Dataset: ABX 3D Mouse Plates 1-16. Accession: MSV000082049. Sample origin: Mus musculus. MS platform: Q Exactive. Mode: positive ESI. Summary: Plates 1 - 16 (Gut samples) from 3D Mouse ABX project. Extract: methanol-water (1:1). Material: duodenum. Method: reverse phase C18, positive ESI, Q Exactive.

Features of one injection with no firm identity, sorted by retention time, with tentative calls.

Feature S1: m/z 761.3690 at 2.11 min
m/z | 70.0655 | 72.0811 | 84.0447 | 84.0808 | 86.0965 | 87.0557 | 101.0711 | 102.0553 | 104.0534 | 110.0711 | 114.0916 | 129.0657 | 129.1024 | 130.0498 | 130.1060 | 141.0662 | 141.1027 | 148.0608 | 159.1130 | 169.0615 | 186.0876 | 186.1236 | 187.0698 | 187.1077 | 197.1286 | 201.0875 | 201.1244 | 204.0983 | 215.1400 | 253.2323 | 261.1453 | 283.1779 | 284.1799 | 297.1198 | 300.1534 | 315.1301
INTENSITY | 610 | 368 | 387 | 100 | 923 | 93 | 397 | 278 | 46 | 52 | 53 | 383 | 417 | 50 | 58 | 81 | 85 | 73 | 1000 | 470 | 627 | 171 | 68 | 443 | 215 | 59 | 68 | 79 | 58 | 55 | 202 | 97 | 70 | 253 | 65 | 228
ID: Low-mass fragments fit 169.0615 C7H9N2O3+, 159.1130 C7H15N2O2+, 148.0608 C5H10NO4+, 141.1027 C7H13N2O+, 141.0662 C6H9N2O2+, 130.0498 C5H8NO3+, 129.0657 C5H9N2O2+, 114.0916 C6H12NO+, 110.0711 C5H8N3+, 102.0553 C4H8NO2+, 101.0711 C4H9N2O+, 87.0557 C3H7N2O+, 86.0965 C5H12N+, 84.0808 C5H10N+, 84.0447 C4H6NO+, 72.0811 C4H10N+, 70.0655 C4H8N+. Possible markers: 86.0965 (leucine or isoleucine immonium), 84.0447 (glutamate or glutamine fragment), 70.0655 (proline immonium). No formula scored well. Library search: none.

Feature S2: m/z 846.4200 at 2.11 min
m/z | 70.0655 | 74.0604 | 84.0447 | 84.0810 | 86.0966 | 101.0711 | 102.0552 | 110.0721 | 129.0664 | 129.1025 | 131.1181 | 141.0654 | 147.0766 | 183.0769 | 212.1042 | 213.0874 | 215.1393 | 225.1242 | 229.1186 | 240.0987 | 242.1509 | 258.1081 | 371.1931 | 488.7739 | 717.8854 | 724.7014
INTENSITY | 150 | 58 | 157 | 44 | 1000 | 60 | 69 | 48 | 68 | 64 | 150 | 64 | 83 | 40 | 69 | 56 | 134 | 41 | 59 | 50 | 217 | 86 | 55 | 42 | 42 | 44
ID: Likely formula C35H59N9O15 ([M+H]+, ion C35H60N9O15+).
Assigned peaks: m/z 70.0655 C4H8N+; m/z 74.0604 C3H8NO+; m/z 84.0447 C4H6NO+; m/z 84.0810 C5H10N+; m/z 86.0966 C5H12N+; m/z 101.0711 C4H9N2O+; m/z 102.0552 C4H8NO2+; m/z 110.0721 C5H8N3+; m/z 129.0664 C5H9N2O2+; m/z 131.1181 C6H15N2O+; m/z 141.0654 C6H9N2O2+; m/z 147.0766 C5H11N2O3+; m/z 183.0769 C8H11N2O3+; m/z 213.0874 C9H13N2O4+; m/z 215.1393 C10H19N2O3+; m/z 225.1242 C11H17N2O3+; m/z 229.1186 C10H17N2O4+; m/z 242.1509 C11H20N3O3+; m/z 258.1081 C10H16N3O5+

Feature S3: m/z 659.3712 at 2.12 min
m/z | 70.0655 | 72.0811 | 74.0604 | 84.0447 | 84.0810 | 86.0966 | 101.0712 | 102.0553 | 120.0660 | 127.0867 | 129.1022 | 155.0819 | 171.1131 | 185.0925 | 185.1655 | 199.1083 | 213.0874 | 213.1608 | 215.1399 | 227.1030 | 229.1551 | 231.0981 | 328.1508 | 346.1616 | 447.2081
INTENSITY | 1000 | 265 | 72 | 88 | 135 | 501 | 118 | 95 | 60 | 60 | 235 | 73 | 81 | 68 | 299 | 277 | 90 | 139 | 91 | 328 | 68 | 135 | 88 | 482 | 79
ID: Ion formula probably C28H51N8O10+. Another ion of the same compound would help confirm this.
Assigned peaks: m/z 70.0655 C4H8N+; m/z 72.0811 C4H10N+; m/z 74.0604 C3H8NO+; m/z 84.0447 C4H6NO+; m/z 84.0810 C5H10N+; m/z 86.0966 C5H12N+; m/z 101.0712 C4H9N2O+; m/z 102.0553 C4H8NO2+; m/z 120.0660 C4H10NO3+; m/z 127.0867 C6H11N2O+; m/z 155.0819 C7H11N2O2+; m/z 171.1131 C8H15N2O2+; m/z 185.0925 C8H13N2O3+; m/z 185.1655 C10H21N2O+; m/z 199.1083 C9H15N2O3+; m/z 213.0874 C9H13N2O4+; m/z 213.1608 C11H21N2O2+; m/z 215.1399 C10H19N2O3+; m/z 227.1030 C10H15N2O4+; m/z 229.1551 C11H21N2O3+; m/z 447.2081 C18H31N4O9+

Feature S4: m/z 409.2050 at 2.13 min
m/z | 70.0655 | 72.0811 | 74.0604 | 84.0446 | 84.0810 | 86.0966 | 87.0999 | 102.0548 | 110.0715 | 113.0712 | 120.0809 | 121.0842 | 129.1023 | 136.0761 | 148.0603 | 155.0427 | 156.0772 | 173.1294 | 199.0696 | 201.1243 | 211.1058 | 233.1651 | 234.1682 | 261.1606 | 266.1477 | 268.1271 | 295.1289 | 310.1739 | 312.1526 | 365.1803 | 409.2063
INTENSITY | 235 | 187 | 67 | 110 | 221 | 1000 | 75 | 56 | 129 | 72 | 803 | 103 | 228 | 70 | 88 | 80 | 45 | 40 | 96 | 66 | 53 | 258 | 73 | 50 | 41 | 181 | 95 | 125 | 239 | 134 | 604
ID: Low-mass fragments fit 136.0761 C8H10NO+, 120.0809 C8H10N+, 113.0712 C5H9N2O+, 110.0715 C5H8N3+, 102.0548 C4H8NO2+, 86.0966 C5H12N+, 84.0810 C5H10N+, 84.0446 C4H6NO+, 74.0604 C3H8NO+, 72.0811 C4H10N+, 70.0655 C4H8N+. Possible markers: 120.0809 (phenylalanine immonium), 86.0966 (leucine or isoleucine immonium), 84.0810 (lysine or pipecolate immonium). No formula scored well. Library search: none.

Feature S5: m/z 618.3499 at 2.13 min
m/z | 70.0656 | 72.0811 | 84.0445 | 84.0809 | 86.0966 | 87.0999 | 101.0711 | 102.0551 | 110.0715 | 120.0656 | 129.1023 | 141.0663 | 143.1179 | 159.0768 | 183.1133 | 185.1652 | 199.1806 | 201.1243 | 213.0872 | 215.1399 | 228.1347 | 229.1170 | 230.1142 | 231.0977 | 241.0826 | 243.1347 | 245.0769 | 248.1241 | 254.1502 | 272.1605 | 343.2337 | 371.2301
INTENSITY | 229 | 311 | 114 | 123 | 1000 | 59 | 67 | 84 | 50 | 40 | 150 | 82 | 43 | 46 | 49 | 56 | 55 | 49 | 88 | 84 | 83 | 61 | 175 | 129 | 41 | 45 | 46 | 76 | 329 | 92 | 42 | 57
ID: Low-mass fragments fit 141.0663 C6H9N2O2+, 102.0551 C4H8NO2+, 101.0711 C4H9N2O+, 86.0966 C5H12N+, 84.0809 C5H10N+, 84.0445 C4H6NO+, 72.0811 C4H10N+, 70.0656 C4H8N+. Possible markers: 86.0966 (leucine or isoleucine immonium), 70.0656 (proline immonium). Tentative formulas, best first: C31H48N5O8+, score 0.12. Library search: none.

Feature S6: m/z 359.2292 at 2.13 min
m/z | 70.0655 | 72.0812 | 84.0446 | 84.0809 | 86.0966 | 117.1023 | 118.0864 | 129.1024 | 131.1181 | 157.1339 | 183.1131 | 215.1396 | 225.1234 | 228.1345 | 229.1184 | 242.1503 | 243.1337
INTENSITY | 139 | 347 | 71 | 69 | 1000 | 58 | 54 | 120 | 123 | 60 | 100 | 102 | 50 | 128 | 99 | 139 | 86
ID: [M+H]+ of C16H30N4O5; a weak lead is Ile-Gln-Val, CCC(C)C(N)C(=O)NC(CCC(N)=O)C(=O)NC(C(=O)O)C(C)C or something close to it. Likely class: Carboxylic acids and derivatives.
Assigned peaks: m/z 70.0655 C4H8N+; m/z 72.0812 C4H10N+; m/z 84.0446 C4H6NO+; m/z 84.0809 C5H10N+; m/z 86.0966 C5H12N+; m/z 117.1023 C5H13N2O+; m/z 118.0864 C5H12NO2+; m/z 131.1181 C6H15N2O+; m/z 157.1339 C8H17N2O+; m/z 183.1131 C9H15N2O2+; m/z 215.1396 C10H19N2O3+; m/z 225.1234 C11H17N2O3+; m/z 228.1345 C10H18N3O3+; m/z 229.1184 C10H17N2O4+; m/z 242.1503 C11H20N3O3+; m/z 243.1337 C11H19N2O4+
Candidates for C16H30N4O5 [M+H]+, with the chance of each: Ile-Gln-Val, CCC(C)C(N)C(=O)NC(CCC(N)=O)C(=O)NC(C(=O)O)C(C)C (0.38); Leu-Gln-Val, CC(C)CC(N)C(=O)NC(CCC(N)=O)C(=O)NC(C(=O)O)C(C)C (0.11); not listed (0.51)

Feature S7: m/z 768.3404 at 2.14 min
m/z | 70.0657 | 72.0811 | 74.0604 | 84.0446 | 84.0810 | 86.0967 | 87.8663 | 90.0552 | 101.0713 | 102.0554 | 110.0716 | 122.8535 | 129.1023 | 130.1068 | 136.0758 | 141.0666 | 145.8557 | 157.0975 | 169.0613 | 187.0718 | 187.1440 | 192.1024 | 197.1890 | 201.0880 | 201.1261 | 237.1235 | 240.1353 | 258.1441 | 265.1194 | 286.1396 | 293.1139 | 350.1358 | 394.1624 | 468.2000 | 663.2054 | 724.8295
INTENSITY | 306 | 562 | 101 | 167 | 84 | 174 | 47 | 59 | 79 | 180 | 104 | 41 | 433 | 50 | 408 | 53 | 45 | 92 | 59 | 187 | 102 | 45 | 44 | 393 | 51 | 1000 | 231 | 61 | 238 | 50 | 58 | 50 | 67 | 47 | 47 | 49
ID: Likely formula C33H49N7O14 ([M+H]+, ion C33H50N7O14+). Likely class: Polypeptides.
Assigned peaks: m/z 70.0657 C4H8N+; m/z 72.0811 C4H10N+; m/z 74.0604 C3H8NO+; m/z 84.0446 C4H6NO+; m/z 84.0810 C5H10N+; m/z 86.0967 C5H12N+; m/z 90.0552 C3H8NO2+; m/z 101.0713 C4H9N2O+; m/z 102.0554 C4H8NO2+; m/z 110.0716 C5H8N3+; m/z 136.0758 C8H10NO+; m/z 141.0666 C6H9N2O2+; m/z 157.0975 C7H13N2O2+; m/z 169.0613 C7H9N2O3+; m/z 187.1440 C9H19N2O2+; m/z 192.1024 C11H14NO2+; m/z 237.1235 C12H17N2O3+; m/z 240.1353 C11H18N3O3+; m/z 258.1441 C11H20N3O4+; m/z 286.1396 C12H20N3O5+; m/z 468.2000 C22H26N7O5+
Candidates for C33H49N7O14 [M+H]+, with the chance of each: CC(NC(=O)C(CCC(=O)O)NC(=O)C(NC(=O)CNC(=O)C(CCC(=O)O)NC(=O)C(Cc1ccc(O)cc1)NC(=O)C(N)C(C)O)C(C)C)C(=O)O (in silico) (0.17); not listed (0.83)

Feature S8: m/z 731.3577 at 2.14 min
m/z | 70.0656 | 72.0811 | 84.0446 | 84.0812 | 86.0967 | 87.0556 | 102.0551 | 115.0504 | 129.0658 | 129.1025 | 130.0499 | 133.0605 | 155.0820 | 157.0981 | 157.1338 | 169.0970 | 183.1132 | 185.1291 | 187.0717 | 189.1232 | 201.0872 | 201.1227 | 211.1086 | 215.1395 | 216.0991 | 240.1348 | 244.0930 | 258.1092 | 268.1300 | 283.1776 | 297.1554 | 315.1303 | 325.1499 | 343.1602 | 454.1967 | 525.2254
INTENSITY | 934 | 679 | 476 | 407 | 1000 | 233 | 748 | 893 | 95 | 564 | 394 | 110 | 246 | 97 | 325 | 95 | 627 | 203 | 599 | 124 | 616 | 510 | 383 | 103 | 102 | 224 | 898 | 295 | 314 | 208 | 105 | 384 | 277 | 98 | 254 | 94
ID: Likely formula C30H50N8O13 ([M+H]+, ion C30H51N8O13+). Likely class: Polypeptides.
Assigned peaks: m/z 70.0656 C4H8N+; m/z 72.0811 C4H10N+; m/z 84.0446 C4H6NO+; m/z 84.0812 C5H10N+; m/z 86.0967 C5H12N+; m/z 87.0556 C3H7N2O+; m/z 102.0551 C4H8NO2+; m/z 115.0504 C4H7N2O2+; m/z 129.0658 C5H9N2O2+; m/z 130.0499 C5H8NO3+; m/z 133.0605 C4H9N2O3+; m/z 155.0820 C7H11N2O2+; m/z 157.0981 C7H13N2O2+; m/z 157.1338 C8H17N2O+; m/z 169.0970 C8H13N2O2+; m/z 183.1132 C9H15N2O2+; m/z 185.1291 C9H17N2O2+; m/z 187.0717 C7H11N2O4+; m/z 189.1232 C8H17N2O3+; m/z 201.0872 C8H13N2O4+; m/z 201.1227 C9H17N2O3+; m/z 211.1086 C10H15N2O3+; m/z 215.1395 C10H19N2O3+; m/z 216.0991 C9H10N7+; m/z 240.1348 C11H18N3O3+; m/z 244.0930 C9H14N3O5+; m/z 283.1776 C13H23N4O3+

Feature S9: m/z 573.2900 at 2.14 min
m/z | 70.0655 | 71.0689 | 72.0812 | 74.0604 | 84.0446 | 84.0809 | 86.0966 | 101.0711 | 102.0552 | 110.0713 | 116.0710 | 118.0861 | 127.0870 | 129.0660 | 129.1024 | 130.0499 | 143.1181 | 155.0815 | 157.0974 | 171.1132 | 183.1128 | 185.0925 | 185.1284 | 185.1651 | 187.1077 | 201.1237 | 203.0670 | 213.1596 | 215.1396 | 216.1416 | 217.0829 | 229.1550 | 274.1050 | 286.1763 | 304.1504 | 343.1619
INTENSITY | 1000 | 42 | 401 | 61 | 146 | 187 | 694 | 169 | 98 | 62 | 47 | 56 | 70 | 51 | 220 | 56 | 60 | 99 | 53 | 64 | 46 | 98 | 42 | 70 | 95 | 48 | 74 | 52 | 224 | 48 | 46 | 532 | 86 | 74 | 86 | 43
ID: Low-mass fragments fit 171.1132 C8H15N2O2+, 157.0974 C7H13N2O2+, 155.0815 C7H11N2O2+, 143.1181 C7H15N2O+, 130.0499 C5H8NO3+, 129.0660 C5H9N2O2+, 127.0870 C6H11N2O+, 118.0861 C5H12NO2+, 110.0713 C5H8N3+, 102.0552 C4H8NO2+, 101.0711 C4H9N2O+, 86.0966 C5H12N+, 84.0809 C5H10N+, 84.0446 C4H6NO+, 74.0604 C3H8NO+, 72.0812 C4H10N+, 70.0655 C4H8N+. Possible markers: 86.0966 (leucine or isoleucine immonium), 84.0809 (lysine or pipecolate immonium), 70.0655 (proline immonium). No formula scored well. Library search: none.

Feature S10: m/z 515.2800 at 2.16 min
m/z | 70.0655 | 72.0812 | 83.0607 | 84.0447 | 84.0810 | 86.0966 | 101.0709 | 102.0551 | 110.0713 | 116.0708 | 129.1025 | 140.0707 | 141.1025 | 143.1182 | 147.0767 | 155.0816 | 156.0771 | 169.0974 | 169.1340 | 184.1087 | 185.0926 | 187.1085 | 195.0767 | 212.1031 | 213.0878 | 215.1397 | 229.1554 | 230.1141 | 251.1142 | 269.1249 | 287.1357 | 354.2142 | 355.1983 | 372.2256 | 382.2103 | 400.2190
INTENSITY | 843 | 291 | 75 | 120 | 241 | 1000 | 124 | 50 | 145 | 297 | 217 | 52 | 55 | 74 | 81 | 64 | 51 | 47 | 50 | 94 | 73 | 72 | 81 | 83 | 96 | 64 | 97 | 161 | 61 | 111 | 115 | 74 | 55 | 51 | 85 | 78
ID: Ion formula probably C22H39N6O8+.
Assigned peaks: m/z 70.0655 C4H8N+; m/z 72.0812 C4H10N+; m/z 83.0607 C4H7N2+; m/z 84.0447 C4H6NO+; m/z 84.0810 C5H10N+; m/z 86.0966 C5H12N+; m/z 101.0709 C4H9N2O+; m/z 102.0551 C4H8NO2+; m/z 110.0713 C5H8N3+; m/z 116.0708 C5H10NO2+; m/z 140.0707 C7H10NO2+; m/z 141.1025 C7H13N2O+; m/z 143.1182 C7H15N2O+; m/z 147.0767 C5H11N2O3+; m/z 155.0816 C7H11N2O2+; m/z 156.0771 C6H10N3O2+; m/z 169.0974 C8H13N2O2+; m/z 169.1340 C9H17N2O+; m/z 184.1087 C8H14N3O2+; m/z 185.0926 C8H13N2O3+; m/z 187.1085 C8H15N2O3+; m/z 195.0767 C9H11N2O3+; m/z 212.1031 C9H14N3O3+; m/z 215.1397 C10H19N2O3+; m/z 229.1554 C11H21N2O3+; m/z 230.1141 C9H16N3O4+; m/z 251.1142 C11H15N4O3+; m/z 269.1249 C11H17N4O4+; m/z 287.1357 C11H19N4O5+; m/z 354.2142 C16H28N5O4+; m/z 355.1983 C16H27N4O5+; m/z 400.2190 C17H30N5O6+

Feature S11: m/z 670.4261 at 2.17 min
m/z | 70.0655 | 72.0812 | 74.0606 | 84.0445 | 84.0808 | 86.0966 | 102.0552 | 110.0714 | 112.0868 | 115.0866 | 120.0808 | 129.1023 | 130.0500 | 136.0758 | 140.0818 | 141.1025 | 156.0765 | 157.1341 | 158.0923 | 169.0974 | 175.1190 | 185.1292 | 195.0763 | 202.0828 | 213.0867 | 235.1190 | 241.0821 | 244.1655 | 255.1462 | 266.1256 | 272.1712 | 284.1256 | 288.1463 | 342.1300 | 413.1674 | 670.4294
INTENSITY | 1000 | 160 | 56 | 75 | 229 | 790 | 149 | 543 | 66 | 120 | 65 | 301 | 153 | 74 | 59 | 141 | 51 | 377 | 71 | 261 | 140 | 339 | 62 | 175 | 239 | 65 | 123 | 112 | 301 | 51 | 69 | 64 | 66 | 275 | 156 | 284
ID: Likely formula C30H55N9O8 ([M+H]+, ion C30H56N9O8+).
Assigned peaks: m/z 70.0655 C4H8N+; m/z 72.0812 C4H10N+; m/z 74.0606 C3H8NO+; m/z 84.0445 C4H6NO+; m/z 84.0808 C5H10N+; m/z 86.0966 C5H12N+; m/z 102.0552 C4H8NO2+; m/z 110.0714 C5H8N3+; m/z 112.0868 C5H10N3+; m/z 115.0866 C5H11N2O+; m/z 120.0808 C8H10N+; m/z 130.0500 C5H8NO3+; m/z 136.0758 C8H10NO+; m/z 140.0818 C6H10N3O+; m/z 141.1025 C7H13N2O+; m/z 156.0765 C6H10N3O2+; m/z 157.1341 C8H17N2O+; m/z 158.0923 C6H12N3O2+; m/z 169.0974 C8H13N2O2+; m/z 175.1190 C6H15N4O2+; m/z 185.1292 C9H17N2O2+; m/z 195.0763 C9H11N2O3+; m/z 213.0867 C9H13N2O4+; m/z 235.1190 C11H15N4O2+; m/z 241.0821 C10H13N2O5+; m/z 244.1655 C11H22N3O3+; m/z 255.1462 C11H19N4O3+; m/z 266.1256 C11H16N5O3+; m/z 272.1712 C11H22N5O3+; m/z 284.1256 C13H14N7O+; m/z 288.1463 C14H18N5O2+; m/z 413.1674 C17H25N4O8+; m/z 670.4294 precursor

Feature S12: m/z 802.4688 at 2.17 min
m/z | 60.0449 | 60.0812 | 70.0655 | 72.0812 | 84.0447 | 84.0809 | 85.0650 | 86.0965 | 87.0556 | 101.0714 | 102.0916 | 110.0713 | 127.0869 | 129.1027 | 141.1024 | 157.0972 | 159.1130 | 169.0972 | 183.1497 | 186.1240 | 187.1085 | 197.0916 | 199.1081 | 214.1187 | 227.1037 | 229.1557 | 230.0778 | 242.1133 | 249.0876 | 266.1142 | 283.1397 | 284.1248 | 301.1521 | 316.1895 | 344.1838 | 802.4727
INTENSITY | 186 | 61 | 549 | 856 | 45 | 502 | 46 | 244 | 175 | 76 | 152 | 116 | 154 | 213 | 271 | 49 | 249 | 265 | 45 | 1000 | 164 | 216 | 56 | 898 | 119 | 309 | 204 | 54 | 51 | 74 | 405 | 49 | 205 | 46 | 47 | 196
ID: Low-mass fragments fit 169.0972 C8H13N2O2+, 159.1130 C7H15N2O2+, 141.1024 C7H13N2O+, 127.0869 C6H11N2O+, 110.0713 C5H8N3+, 102.0916 C5H12NO+, 101.0714 C4H9N2O+, 87.0556 C3H7N2O+, 86.0965 C5H12N+, 84.0809 C5H10N+, 72.0812 C4H10N+, 70.0655 C4H8N+, 60.0812 C3H10N+, 60.0449 C2H6NO+. Possible markers: 86.0965 (leucine or isoleucine immonium), 84.0809 (lysine or pipecolate immonium), 70.0655 (proline immonium). No formula scored well. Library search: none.

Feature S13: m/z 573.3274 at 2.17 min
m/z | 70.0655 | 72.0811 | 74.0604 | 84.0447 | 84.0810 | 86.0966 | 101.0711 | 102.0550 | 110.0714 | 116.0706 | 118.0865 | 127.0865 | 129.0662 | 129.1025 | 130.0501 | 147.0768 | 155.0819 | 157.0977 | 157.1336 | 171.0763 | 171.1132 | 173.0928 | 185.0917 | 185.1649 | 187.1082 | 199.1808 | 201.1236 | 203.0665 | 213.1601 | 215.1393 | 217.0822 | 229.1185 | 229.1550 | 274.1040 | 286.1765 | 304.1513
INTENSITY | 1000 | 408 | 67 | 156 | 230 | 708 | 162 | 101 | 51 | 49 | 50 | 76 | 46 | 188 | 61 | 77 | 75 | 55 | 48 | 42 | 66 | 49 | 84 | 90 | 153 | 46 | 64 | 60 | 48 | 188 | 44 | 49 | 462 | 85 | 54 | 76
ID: Low-mass fragments fit 171.1132 C8H15N2O2+, 157.0977 C7H13N2O2+, 155.0819 C7H11N2O2+, 147.0768 C5H11N2O3+, 130.0501 C5H8NO3+, 127.0865 C6H11N2O+, 118.0865 C5H12NO2+, 110.0714 C5H8N3+, 102.0550 C4H8NO2+, 101.0711 C4H9N2O+, 86.0966 C5H12N+, 84.0810 C5H10N+, 84.0447 C4H6NO+, 74.0604 C3H8NO+, 72.0811 C4H10N+, 70.0655 C4H8N+. Possible markers: 86.0966 (leucine or isoleucine immonium), 84.0810 (lysine or pipecolate immonium), 84.0447 (glutamate or glutamine fragment). Tentative formulas, best first: C30H45N4O7+, score 0.15. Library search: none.

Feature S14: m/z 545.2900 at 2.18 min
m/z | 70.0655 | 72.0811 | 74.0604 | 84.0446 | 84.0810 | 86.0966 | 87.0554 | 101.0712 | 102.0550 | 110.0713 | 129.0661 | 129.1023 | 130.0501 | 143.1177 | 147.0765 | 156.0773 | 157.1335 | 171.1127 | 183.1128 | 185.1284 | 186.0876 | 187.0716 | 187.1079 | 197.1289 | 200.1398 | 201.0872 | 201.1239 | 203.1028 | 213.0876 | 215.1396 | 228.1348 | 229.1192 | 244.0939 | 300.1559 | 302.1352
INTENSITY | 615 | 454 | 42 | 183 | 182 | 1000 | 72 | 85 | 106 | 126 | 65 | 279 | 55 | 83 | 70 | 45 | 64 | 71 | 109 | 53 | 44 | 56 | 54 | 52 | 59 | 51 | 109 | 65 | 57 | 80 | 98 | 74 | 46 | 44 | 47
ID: Low-mass fragments fit 171.1127 C8H15N2O2+, 157.1335 C8H17N2O+, 147.0765 C5H11N2O3+, 143.1177 C7H15N2O+, 130.0501 C5H8NO3+, 129.0661 C5H9N2O2+, 110.0713 C5H8N3+, 102.0550 C4H8NO2+, 101.0712 C4H9N2O+, 87.0554 C3H7N2O+, 86.0966 C5H12N+, 84.0810 C5H10N+, 84.0446 C4H6NO+, 72.0811 C4H10N+, 70.0655 C4H8N+. Possible markers: 86.0966 (leucine or isoleucine immonium), 84.0810 (lysine or pipecolate immonium), 84.0446 (glutamate or glutamine fragment). Tentative formulas, best first: C21H42N6NaO9+, score 0.09. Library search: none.

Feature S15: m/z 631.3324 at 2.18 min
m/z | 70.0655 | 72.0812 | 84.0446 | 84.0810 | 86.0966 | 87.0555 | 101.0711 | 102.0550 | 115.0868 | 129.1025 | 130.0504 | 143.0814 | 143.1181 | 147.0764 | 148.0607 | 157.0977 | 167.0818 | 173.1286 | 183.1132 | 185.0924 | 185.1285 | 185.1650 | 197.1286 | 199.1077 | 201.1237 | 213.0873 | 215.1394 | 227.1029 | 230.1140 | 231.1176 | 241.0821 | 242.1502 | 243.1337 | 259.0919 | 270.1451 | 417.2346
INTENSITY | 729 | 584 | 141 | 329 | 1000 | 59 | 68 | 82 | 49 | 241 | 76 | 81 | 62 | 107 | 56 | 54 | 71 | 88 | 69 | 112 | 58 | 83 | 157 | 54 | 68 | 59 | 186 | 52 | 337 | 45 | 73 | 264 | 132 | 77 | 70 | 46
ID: Likely formula C27H46N6O11 ([M+H]+, ion C27H47N6O11+). A better scan would help confirm this.
Assigned peaks: m/z 70.0655 C4H8N+; m/z 72.0812 C4H10N+; m/z 84.0446 C4H6NO+; m/z 84.0810 C5H10N+; m/z 86.0966 C5H12N+; m/z 87.0555 C3H7N2O+; m/z 101.0711 C4H9N2O+; m/z 102.0550 C4H8NO2+; m/z 115.0868 C5H11N2O+; m/z 130.0504 C5H8NO3+; m/z 143.0814 C6H11N2O2+; m/z 143.1181 C7H15N2O+; m/z 147.0764 C5H11N2O3+; m/z 148.0607 C5H10NO4+; m/z 157.0977 C7H13N2O2+; m/z 167.0818 C8H11N2O2+; m/z 173.1286 C8H17N2O2+; m/z 183.1132 C9H15N2O2+; m/z 185.0924 C8H13N2O3+; m/z 185.1285 C9H17N2O2+; m/z 185.1650 C10H21N2O+; m/z 197.1286 C10H17N2O2+; m/z 199.1077 C9H15N2O3+; m/z 201.1237 C9H17N2O3+; m/z 213.0873 C9H13N2O4+; m/z 215.1394 C10H19N2O3+; m/z 227.1029 C10H15N2O4+; m/z 230.1140 C9H16N3O4+; m/z 241.0821 C10H13N2O5+; m/z 242.1502 C11H20N3O3+; m/z 243.1337 C11H19N2O4+; m/z 259.0919 C10H15N2O6+; m/z 270.1451 C12H20N3O4+

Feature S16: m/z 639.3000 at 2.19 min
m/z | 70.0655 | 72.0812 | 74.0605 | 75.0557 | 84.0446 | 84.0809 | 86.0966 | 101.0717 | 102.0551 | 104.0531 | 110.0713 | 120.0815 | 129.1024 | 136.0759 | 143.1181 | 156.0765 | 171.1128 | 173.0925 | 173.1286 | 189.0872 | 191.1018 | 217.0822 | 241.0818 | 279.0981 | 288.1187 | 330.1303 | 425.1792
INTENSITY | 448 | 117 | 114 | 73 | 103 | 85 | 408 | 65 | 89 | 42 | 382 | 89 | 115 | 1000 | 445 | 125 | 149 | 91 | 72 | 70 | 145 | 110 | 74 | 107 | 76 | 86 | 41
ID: Ion formula probably C28H43N6O11+.
Assigned peaks: m/z 70.0655 C4H8N+; m/z 72.0812 C4H10N+; m/z 74.0605 C3H8NO+; m/z 75.0557 C2H7N2O+; m/z 84.0446 C4H6NO+; m/z 84.0809 C5H10N+; m/z 86.0966 C5H12N+; m/z 101.0717 C4H9N2O+; m/z 102.0551 C4H8NO2+; m/z 110.0713 C5H8N3+; m/z 120.0815 C8H10N+; m/z 136.0759 C8H10NO+; m/z 143.1181 C7H15N2O+; m/z 156.0765 C6H10N3O2+; m/z 171.1128 C8H15N2O2+; m/z 173.0925 C7H13N2O3+; m/z 173.1286 C8H17N2O2+; m/z 189.0872 C7H13N2O4+; m/z 217.0822 C8H13N2O5+; m/z 241.0818 C10H13N2O5+; m/z 288.1187 C11H18N3O6+; m/z 330.1303 C13H20N3O7+
